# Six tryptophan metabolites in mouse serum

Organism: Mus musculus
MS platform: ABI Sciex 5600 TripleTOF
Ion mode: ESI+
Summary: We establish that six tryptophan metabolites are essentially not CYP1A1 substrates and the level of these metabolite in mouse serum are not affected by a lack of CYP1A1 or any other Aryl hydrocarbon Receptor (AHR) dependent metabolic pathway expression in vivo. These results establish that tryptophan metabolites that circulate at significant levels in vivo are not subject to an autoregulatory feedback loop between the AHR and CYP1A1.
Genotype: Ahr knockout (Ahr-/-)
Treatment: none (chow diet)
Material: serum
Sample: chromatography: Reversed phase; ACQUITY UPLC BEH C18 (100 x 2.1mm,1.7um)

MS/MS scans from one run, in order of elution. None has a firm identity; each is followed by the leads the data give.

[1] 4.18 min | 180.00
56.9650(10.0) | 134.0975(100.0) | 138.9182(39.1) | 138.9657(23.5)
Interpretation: Likely inorganic or metal-containing ion. This scan alone may not settle the call.

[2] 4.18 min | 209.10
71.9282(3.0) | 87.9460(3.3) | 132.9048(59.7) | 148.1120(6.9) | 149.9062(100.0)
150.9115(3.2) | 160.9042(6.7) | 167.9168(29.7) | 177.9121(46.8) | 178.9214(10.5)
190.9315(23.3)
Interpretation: Likely inorganic or metal-containing ion.

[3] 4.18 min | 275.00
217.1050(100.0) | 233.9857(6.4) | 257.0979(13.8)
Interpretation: Likely inorganic or metal-containing ion. This scan alone may not settle the call.

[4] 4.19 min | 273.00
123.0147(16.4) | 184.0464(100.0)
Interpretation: Likely inorganic or metal-containing ion. This scan alone may not settle the call.

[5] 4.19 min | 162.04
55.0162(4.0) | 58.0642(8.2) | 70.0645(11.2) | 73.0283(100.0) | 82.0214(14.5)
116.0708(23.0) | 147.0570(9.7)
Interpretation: Low-mass fragments fit 73.0283 C3H5O2+. No formula scored well. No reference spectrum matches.

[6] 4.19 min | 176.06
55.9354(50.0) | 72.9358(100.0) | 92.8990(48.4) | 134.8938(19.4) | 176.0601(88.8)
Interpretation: Likely inorganic or metal-containing ion. This scan alone may not settle the call.

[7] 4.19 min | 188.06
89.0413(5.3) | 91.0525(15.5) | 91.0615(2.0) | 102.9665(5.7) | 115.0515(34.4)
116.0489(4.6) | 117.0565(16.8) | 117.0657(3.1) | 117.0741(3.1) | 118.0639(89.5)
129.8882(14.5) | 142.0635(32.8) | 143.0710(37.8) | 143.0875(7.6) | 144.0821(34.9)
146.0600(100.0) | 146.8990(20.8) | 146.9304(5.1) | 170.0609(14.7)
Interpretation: Likely inorganic or metal-containing ion. This scan alone may not settle the call.

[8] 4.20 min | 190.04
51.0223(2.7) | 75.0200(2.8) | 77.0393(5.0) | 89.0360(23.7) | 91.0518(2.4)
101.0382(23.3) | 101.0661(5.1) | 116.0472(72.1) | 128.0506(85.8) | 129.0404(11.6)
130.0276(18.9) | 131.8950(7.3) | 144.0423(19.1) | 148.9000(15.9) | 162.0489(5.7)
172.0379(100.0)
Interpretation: Likely inorganic or metal-containing ion. This scan alone may not settle the call.

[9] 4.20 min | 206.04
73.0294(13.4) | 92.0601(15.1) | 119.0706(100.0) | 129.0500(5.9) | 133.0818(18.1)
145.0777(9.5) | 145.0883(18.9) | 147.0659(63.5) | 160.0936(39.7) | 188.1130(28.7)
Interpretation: Likely siloxane background ion. This scan alone may not settle the call.

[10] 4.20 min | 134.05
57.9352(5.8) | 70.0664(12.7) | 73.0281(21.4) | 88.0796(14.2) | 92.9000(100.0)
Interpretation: Likely inorganic or metal-containing ion. This scan alone may not settle the call.

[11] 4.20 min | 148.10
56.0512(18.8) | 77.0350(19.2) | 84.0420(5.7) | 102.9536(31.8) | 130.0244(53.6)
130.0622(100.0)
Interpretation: Likely inorganic or metal-containing ion. This scan alone may not settle the call.

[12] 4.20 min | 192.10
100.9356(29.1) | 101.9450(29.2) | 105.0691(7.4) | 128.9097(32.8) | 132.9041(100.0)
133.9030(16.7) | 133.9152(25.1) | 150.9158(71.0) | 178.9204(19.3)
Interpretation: Likely inorganic or metal-containing ion. This scan alone may not settle the call. The spectrum may be mixed.

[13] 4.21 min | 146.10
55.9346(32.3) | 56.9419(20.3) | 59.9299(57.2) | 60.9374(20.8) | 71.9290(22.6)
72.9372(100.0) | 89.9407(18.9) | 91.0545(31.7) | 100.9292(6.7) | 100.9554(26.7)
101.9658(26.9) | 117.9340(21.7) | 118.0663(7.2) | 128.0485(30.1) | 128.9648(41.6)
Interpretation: Likely inorganic or metal-containing ion.

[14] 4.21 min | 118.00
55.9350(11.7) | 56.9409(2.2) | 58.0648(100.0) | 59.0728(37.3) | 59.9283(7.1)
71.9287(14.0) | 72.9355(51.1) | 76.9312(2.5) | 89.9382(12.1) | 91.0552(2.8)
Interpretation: Likely inorganic or metal-containing ion.

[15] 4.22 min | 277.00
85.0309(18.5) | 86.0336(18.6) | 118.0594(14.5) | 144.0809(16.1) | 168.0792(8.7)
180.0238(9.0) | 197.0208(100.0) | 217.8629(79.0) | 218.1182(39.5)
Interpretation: Likely inorganic or metal-containing ion. This scan alone may not settle the call.
